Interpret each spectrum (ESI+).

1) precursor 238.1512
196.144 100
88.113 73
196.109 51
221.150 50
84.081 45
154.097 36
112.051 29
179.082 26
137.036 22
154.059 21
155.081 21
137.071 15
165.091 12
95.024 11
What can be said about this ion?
Fragments with one fitting formula: 84.081 C5H10N+. RT = 12.6 min

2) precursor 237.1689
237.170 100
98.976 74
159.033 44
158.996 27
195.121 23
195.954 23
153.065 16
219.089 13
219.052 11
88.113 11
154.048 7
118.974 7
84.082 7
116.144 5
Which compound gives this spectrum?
Fragments with one fitting formula: 116.144 C7H18N+, 88.113 C5H14N+, 84.082 C5H10N+. RT = 13.0 min

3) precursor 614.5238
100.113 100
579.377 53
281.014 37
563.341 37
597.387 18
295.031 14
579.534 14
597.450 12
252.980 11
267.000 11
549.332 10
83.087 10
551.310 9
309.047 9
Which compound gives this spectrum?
Fragments with one fitting formula: 100.113 C6H14N+, 83.087 C6H11+. RT = 14.5 min

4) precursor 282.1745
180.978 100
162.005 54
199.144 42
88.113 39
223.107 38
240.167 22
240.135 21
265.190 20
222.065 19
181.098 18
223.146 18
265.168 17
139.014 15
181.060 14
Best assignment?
Fragments with one fitting formula: 88.113 C5H14N+. RT = 15.2 min

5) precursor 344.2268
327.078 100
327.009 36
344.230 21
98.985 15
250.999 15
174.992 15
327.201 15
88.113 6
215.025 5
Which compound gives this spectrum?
Ion formula probably C14H34NO8+. The call may need more than this one scan. Much of the strong signal is not assigned to this ion. RT = 15.7 min

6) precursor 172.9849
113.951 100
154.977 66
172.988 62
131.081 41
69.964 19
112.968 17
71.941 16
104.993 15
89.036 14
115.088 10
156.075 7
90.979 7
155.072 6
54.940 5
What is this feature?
Reads as inorganic or metal-containing ion. Estimated probability 0.80. RT = 15.9 min

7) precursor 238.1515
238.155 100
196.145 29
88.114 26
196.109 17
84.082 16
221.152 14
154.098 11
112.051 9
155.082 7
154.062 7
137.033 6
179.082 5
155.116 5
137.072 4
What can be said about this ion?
No confident match or formula. RT = 16.4 min

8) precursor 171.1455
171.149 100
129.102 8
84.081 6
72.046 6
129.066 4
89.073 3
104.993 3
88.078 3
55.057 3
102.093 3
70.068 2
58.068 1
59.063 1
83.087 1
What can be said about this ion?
Unknown. RT = 16.7 min

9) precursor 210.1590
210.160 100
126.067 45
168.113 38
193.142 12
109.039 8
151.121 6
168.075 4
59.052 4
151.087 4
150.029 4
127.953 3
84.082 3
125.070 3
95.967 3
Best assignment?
Ion formula probably C11H20N3O+. The call may need more than this one scan. Estimated probability 0.59. RT = 17.1 min.
Assigned peaks: m/z 84.082 C5H10N+ | m/z 109.039 C5H5N2O+ | m/z 125.070 C6H9N2O+ (C5H11N lost) | m/z 126.067 C5H8N3O+ (C6H12 lost) | m/z 151.087 C8H11N2O+ (C3H9N lost) | m/z 168.113 C8H14N3O+ (C3H6 lost) | m/z 210.160 precursor

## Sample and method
Species: Homo sapiens
Treatment: rest
Material: plasma
Method: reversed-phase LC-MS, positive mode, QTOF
Clinical group: healthy control
Study: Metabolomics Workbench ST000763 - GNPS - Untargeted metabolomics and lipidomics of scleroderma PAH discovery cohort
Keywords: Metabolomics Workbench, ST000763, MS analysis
